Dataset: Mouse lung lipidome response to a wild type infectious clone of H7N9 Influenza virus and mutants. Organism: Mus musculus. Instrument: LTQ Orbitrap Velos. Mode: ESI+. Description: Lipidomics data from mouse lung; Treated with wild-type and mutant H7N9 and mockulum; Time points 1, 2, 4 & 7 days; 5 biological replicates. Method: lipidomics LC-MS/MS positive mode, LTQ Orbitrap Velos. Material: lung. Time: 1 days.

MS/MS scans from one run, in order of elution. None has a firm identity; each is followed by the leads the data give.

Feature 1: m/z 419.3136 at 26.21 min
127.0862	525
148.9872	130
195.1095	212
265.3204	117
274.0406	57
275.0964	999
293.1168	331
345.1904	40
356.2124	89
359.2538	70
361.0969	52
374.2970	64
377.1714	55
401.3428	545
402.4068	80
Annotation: Ion formula probably C26H43O4+. A better scan would help confirm this. Much of the strong signal is not assigned to this ion.

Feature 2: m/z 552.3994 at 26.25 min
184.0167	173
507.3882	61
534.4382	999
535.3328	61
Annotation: Ion formula probably C28H59NO7P+. A better scan would help confirm this. Much of the strong signal is not assigned to this ion.

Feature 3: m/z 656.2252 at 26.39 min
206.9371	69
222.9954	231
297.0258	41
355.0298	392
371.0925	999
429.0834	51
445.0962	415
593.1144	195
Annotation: Reads as siloxane background ion. A better scan would help confirm this. (p = 0.93)

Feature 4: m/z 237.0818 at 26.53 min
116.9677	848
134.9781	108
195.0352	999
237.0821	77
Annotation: Likely calcium adduct ion: CaC8H21O3S+. (p = 0.93)

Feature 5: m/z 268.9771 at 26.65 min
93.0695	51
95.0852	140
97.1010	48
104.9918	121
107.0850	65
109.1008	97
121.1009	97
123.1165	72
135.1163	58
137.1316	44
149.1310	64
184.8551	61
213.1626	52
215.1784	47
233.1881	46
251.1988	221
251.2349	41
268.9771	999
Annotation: No annotation.

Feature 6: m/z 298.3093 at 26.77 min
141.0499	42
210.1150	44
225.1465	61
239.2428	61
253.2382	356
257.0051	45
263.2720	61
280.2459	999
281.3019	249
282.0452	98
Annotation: Ion formula probably C19H40NO+. Much of the strong signal is not assigned to this ion.

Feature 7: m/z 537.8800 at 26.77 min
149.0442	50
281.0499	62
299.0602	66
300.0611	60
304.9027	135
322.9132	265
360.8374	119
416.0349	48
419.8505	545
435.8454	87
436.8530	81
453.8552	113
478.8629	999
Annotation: Reads as inorganic or metal-containing ion. (p = 0.80)

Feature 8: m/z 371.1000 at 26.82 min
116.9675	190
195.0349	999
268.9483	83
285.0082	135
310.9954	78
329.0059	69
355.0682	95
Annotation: Reads as siloxane background ion. A better scan would help confirm this. (p = 0.91)
